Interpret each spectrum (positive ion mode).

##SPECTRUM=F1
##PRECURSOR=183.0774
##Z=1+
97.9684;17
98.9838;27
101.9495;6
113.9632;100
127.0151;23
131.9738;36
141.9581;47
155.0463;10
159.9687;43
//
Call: Best ion formula, uncertain: C6H16O4P+. Much of the strong signal is not assigned to this ion. It comes off at 1340 s.

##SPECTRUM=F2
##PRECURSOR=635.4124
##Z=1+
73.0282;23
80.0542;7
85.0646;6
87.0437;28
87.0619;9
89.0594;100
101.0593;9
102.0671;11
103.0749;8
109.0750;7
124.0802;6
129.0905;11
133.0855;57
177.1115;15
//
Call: Tentative formulas, best first: C36H59O9+ (82% of fragment height). The first would be C36H58O9 as [M+H]+. If C36H59O9+: main product ions: 129.0905 C7H13O2+, 103.0749 C5H11O2+, 101.0593 C5H9O2+, 87.0437 C4H7O2+, 85.0646 C5H9O+, 73.0282 C3H5O2+. It comes off at 1339 s.

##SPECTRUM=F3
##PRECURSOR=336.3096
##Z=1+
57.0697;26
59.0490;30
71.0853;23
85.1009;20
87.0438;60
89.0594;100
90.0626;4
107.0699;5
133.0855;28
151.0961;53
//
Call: [M+NH4]+ of C18H38O4; a weak lead is Triethylene Glycol Monododecyl Ether, CCCCCCCCCCCCOCCOCCOCCO or something close to it. (p = 0.50). It comes off at 1338 s.
Structure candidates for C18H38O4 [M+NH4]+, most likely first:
  Triethylene Glycol Monododecyl Ether, CCCCCCCCCCCCOCCOCCOCCO: 0.50
  not listed: 0.50
Annotated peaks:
  151.0961: C6H15O4+
  107.0699: C4H11O3+
  87.0438: C4H7O2+
  85.1009: C6H13+
  71.0853: C5H11+
  59.0490: C3H7O+
  57.0697: C4H9+

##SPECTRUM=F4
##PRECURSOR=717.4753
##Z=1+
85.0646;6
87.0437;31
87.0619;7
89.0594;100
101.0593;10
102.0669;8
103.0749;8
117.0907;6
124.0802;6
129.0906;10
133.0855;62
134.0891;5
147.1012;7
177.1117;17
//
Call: Best ion formula, uncertain: C38H69O12+. (p = 0.57). It comes off at 1345 s.
Annotated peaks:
  177.1117: C8H17O4+
  147.1012: C7H15O3+
  129.0906: C7H13O2+
  117.0907: C6H13O2+
  103.0749: C5H11O2+
  101.0593: C5H9O2+
  89.0594: C4H9O2+
  87.0437: C4H7O2+
  85.0646: C5H9O+

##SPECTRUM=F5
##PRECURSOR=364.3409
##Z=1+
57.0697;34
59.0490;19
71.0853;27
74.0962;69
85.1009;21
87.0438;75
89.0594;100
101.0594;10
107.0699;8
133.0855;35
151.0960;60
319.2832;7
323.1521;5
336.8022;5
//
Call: Best ion formula, uncertain: C20H46NO4+. (p = 0.83). It comes off at 1339 s.
Annotated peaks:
  319.2832: C18H39O4+
  151.0960: C6H15O4+
  107.0699: C4H11O3+
  101.0594: C5H9O2+
  87.0438: C4H7O2+
  85.1009: C6H13+
  71.0853: C5H11+
  59.0490: C3H7O+
  57.0697: C4H9+

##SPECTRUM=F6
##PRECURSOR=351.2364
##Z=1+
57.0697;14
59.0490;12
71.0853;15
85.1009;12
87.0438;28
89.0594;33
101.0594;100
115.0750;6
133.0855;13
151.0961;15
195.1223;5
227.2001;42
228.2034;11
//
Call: Ion C17H35O7+, likely [M+H]+ of C17H34O7; structure open. (p = 0.89). It comes off at 1341 s.
Annotated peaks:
  227.2001: C14H27O2+
  195.1223: C8H19O5+
  151.0961: C6H15O4+
  115.0750: C6H11O2+
  101.0594: C5H9O2+
  89.0594: C4H9O2+
  87.0438: C4H7O2+
  85.1009: C6H13+
  71.0853: C5H11+
  59.0490: C3H7O+
  57.0697: C4H9+

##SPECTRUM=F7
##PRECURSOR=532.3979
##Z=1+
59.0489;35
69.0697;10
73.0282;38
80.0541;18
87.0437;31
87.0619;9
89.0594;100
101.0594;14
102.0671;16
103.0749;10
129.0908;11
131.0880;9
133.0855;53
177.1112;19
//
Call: Small ions: 129.0908 C7H13O2+, 103.0749 C5H11O2+, 101.0594 C5H9O2+, 89.0594 C4H9O2+, 87.0437 C4H7O2+, 73.0282 C3H5O2+, 69.0697 C5H9+, 59.0489 C3H7O+. It comes off at 1345 s.

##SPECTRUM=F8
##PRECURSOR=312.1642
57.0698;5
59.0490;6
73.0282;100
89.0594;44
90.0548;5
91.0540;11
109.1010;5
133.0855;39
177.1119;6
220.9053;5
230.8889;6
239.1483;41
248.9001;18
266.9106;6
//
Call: Ion C12H26NO8+, likely [M+NH4]+ of C12H22O8; structure open. (p = 0.77). It comes off at 1338 s.
Structure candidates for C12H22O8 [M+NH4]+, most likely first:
  O=COCCOCCOCCOCCOCCOC=O (in silico): 0.14
  O=C(O)CCOCCOCCOCCOCCC(=O)O: 0.07
  not listed: 0.79
Annotated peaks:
  239.1483: C10H23O6+
  177.1119: C8H17O4+
  109.1010: C8H13+
  91.0540: C7H7+
  89.0594: C4H9O2+
  73.0282: C3H5O2+
  59.0490: C3H7O+
  57.0698: C4H9+

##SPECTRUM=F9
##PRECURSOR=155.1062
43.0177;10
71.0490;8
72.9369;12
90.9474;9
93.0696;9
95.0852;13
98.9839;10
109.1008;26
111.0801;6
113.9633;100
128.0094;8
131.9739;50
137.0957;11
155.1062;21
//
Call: Ion C9H15O2+, likely [M+H]+ of C9H14O2; structure open. Much of the strong signal is not assigned to this ion. It comes off at 1343 s.

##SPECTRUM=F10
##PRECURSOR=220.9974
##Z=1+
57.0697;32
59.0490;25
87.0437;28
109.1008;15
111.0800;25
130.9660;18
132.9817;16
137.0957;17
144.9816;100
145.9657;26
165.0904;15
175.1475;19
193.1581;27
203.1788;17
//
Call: Mass differences fit C2H5NO2 to 145.9657. It comes off at 1340 s.

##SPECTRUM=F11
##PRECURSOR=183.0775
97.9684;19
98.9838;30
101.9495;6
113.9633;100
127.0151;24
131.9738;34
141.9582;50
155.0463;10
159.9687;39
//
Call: Best ion formula, uncertain: C6H16O4P+. Much of the strong signal is not assigned to this ion. It comes off at 1343 s.

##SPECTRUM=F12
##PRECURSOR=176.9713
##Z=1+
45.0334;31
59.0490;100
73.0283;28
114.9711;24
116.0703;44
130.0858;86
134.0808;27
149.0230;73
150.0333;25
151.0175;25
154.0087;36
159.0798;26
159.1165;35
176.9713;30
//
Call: No annotation. It comes off at 1341 s.

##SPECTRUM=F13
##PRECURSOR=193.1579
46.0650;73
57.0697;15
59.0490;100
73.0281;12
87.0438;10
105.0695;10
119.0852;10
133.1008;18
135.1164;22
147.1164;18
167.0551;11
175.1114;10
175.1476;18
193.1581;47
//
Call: Ion C13H21O+, likely [M+H]+ of C13H20O; structure open. (p = 0.80). It comes off at 1340 s.
Annotated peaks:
  193.1581: C13H21O+ (precursor)
  175.1476: C13H19+
  147.1164: C11H15+
  135.1164: C10H15+
  119.0852: C9H11+
  105.0695: C8H9+
  59.0490: C3H7O+
  57.0697: C4H9+

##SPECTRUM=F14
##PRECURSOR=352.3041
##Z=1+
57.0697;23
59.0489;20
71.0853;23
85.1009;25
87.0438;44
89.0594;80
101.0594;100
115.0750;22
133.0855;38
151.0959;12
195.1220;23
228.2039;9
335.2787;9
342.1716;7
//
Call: [M+NH4]+ of C18H38O5; a weak lead is 2-[2-[2-(2-decoxyethoxy)ethoxy]ethoxy]ethanol, CCCCCCCCCCOCCOCCOCCOCCO or something close to it. Class: Organooxygen compounds. (p = 0.51). It comes off at 1342 s.
Annotated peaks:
  335.2787: C18H39O5+
  195.1220: C8H19O5+
  151.0959: C6H15O4+
  115.0750: C6H11O2+
  101.0594: C5H9O2+
  87.0438: C4H7O2+
  85.1009: C6H13+
  71.0853: C5H11+
  59.0489: C3H7O+
  57.0697: C4H9+

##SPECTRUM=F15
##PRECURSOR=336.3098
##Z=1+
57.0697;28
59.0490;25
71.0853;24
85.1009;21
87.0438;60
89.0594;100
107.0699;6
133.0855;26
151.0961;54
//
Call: [M+NH4]+ of C18H38O4; a weak lead is Triethylene Glycol Monododecyl Ether, CCCCCCCCCCCCOCCOCCOCCO or something close to it. (p = 0.50). It comes off at 1339 s.
Structure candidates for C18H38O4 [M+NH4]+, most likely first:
  Triethylene Glycol Monododecyl Ether, CCCCCCCCCCCCOCCOCCOCCO: 0.50
  not listed: 0.50
Annotated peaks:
  151.0961: C6H15O4+
  107.0699: C4H11O3+
  87.0438: C4H7O2+
  85.1009: C6H13+
  71.0853: C5H11+
  59.0490: C3H7O+
  57.0697: C4H9+

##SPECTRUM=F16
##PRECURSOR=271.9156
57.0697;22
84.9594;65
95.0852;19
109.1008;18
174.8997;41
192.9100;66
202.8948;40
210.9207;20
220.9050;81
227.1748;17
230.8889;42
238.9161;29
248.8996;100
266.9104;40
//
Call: Small ions: 57.0697 C4H9+. It comes off at 1338 s.

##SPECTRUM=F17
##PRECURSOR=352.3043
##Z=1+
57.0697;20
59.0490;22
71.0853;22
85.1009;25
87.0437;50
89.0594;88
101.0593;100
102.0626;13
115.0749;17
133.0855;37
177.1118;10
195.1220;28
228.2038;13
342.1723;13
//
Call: [M+NH4]+ of C18H38O5; a weak lead is 2-[2-[2-(2-decoxyethoxy)ethoxy]ethoxy]ethanol, CCCCCCCCCCOCCOCCOCCOCCO or something close to it. (p = 0.51). It comes off at 1345 s.
Annotated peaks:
  195.1220: C8H19O5+
  115.0749: C6H11O2+
  101.0593: C5H9O2+
  87.0437: C4H7O2+
  85.1009: C6H13+
  71.0853: C5H11+
  59.0490: C3H7O+
  57.0697: C4H9+

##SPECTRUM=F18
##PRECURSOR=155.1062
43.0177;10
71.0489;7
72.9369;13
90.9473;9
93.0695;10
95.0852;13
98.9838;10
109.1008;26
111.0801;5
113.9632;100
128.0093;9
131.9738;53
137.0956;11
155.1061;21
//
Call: Ion C9H15O2+, likely [M+H]+ of C9H14O2; structure open. Much of the strong signal is not assigned to this ion. It comes off at 1343 s.

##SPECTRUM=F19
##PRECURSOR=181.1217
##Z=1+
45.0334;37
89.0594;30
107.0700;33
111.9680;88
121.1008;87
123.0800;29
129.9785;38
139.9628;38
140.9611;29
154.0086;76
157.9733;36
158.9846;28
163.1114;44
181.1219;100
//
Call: Ion C11H17O2+, likely [M+H]+ of C11H16O2; structure open. It comes off at 1339 s.

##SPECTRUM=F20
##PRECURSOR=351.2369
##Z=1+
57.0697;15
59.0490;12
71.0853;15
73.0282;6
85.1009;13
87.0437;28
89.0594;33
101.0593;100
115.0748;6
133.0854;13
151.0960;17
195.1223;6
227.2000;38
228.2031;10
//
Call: Ion C17H35O7+, likely [M+H]+ of C17H34O7; structure open. (p = 0.89). It comes off at 1345 s.
Annotated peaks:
  227.2000: C14H27O2+
  195.1223: C8H19O5+
  151.0960: C6H15O4+
  115.0748: C6H11O2+
  101.0593: C5H9O2+
  89.0594: C4H9O2+
  87.0437: C4H7O2+
  85.1009: C6H13+
  73.0282: C3H5O2+
  71.0853: C5H11+
  59.0490: C3H7O+
  57.0697: C4H9+

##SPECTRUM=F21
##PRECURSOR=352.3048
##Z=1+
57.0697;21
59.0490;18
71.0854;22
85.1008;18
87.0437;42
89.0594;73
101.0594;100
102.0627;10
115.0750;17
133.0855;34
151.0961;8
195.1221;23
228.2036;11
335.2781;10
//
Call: [M+NH4]+ of C18H38O5; a weak lead is 2-[2-[2-(2-decoxyethoxy)ethoxy]ethoxy]ethanol, CCCCCCCCCCOCCOCCOCCOCCO or something close to it. (p = 0.51). It comes off at 1342 s.
Annotated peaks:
  335.2781: C18H39O5+
  195.1221: C8H19O5+
  151.0961: C6H15O4+
  115.0750: C6H11O2+
  101.0594: C5H9O2+
  87.0437: C4H7O2+
  85.1008: C6H13+
  71.0854: C5H11+
  59.0490: C3H7O+
  57.0697: C4H9+

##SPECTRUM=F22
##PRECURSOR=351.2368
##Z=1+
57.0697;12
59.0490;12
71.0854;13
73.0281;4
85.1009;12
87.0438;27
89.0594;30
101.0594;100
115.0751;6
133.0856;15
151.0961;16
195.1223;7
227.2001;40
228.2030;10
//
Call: Ion C17H35O7+, likely [M+H]+ of C17H34O7; structure open. (p = 0.89). It comes off at 1343 s.
Annotated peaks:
  227.2001: C14H27O2+
  195.1223: C8H19O5+
  151.0961: C6H15O4+
  115.0751: C6H11O2+
  101.0594: C5H9O2+
  89.0594: C4H9O2+
  87.0438: C4H7O2+
  85.1009: C6H13+
  73.0281: C3H5O2+
  71.0854: C5H11+
  59.0490: C3H7O+
  57.0697: C4H9+

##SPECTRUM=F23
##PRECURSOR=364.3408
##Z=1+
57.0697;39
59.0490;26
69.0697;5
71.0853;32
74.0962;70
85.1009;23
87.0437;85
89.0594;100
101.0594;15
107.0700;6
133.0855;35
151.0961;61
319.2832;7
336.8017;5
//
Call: Best ion formula, uncertain: C20H46NO4+. (p = 0.83). It comes off at 1338 s.
Annotated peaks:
  319.2832: C18H39O4+
  151.0961: C6H15O4+
  107.0700: C4H11O3+
  101.0594: C5H9O2+
  87.0437: C4H7O2+
  85.1009: C6H13+
  71.0853: C5H11+
  69.0697: C5H9+
  59.0490: C3H7O+
  57.0697: C4H9+

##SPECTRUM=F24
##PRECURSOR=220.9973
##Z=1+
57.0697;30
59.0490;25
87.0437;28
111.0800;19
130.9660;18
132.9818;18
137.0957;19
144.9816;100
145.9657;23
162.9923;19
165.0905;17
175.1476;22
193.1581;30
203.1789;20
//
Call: Mass differences fit C2H5NO2 to 145.9657. It comes off at 1339 s.

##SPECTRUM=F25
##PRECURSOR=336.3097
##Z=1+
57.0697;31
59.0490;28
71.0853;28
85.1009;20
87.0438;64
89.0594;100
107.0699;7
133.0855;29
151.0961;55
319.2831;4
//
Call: [M+NH4]+ of C18H38O4; a weak lead is Triethylene Glycol Monododecyl Ether, CCCCCCCCCCCCOCCOCCOCCO or something close to it. (p = 0.50). It comes off at 1340 s.
Structure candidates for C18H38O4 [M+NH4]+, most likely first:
  Triethylene Glycol Monododecyl Ether, CCCCCCCCCCCCOCCOCCOCCO: 0.50
  not listed: 0.50
Annotated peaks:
  319.2831: C18H39O4+
  151.0961: C6H15O4+
  107.0699: C4H11O3+
  87.0438: C4H7O2+
  85.1009: C6H13+
  71.0853: C5H11+
  59.0490: C3H7O+
  57.0697: C4H9+

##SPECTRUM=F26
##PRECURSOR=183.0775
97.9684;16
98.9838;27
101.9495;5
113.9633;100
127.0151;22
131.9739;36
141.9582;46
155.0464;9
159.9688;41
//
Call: Best ion formula, uncertain: C6H16O4P+. Much of the strong signal is not assigned to this ion. It comes off at 1341 s.

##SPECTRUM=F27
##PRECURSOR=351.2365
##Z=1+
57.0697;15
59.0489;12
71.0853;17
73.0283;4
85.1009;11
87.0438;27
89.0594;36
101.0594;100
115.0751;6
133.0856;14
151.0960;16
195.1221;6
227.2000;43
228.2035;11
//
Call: Ion C17H35O7+, likely [M+H]+ of C17H34O7; structure open. (p = 0.89). It comes off at 1342 s.
Annotated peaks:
  227.2000: C14H27O2+
  195.1221: C8H19O5+
  151.0960: C6H15O4+
  115.0751: C6H11O2+
  101.0594: C5H9O2+
  89.0594: C4H9O2+
  87.0438: C4H7O2+
  85.1009: C6H13+
  73.0283: C3H5O2+
  71.0853: C5H11+
  59.0489: C3H7O+
  57.0697: C4H9+

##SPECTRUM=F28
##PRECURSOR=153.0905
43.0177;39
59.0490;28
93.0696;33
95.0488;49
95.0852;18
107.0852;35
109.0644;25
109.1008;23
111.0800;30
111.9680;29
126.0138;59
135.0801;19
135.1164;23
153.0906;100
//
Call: Ion C9H13O2+, likely [M+H]+ of C9H12O2; structure open. (p = 0.94). It comes off at 1344 s.
Annotated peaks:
  153.0906: C9H13O2+ (precursor)
  135.0801: C9H11O+
  111.0800: C7H11O+
  109.1008: C8H13+
  109.0644: C7H9O+
  107.0852: C8H11+
  95.0852: C7H11+
  95.0488: C6H7O+
  93.0696: C7H9+
  59.0490: C3H7O+
  43.0177: C2H3O+

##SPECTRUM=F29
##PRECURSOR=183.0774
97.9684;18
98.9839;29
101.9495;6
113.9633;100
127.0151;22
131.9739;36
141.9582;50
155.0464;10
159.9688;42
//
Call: Best ion formula, uncertain: C6H16O4P+. Much of the strong signal is not assigned to this ion. It comes off at 1341 s.

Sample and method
Species: Archangium primigenium
Mass spectrometer: Orbitrap Fusion
Method: Orbitrap Fusion
Title: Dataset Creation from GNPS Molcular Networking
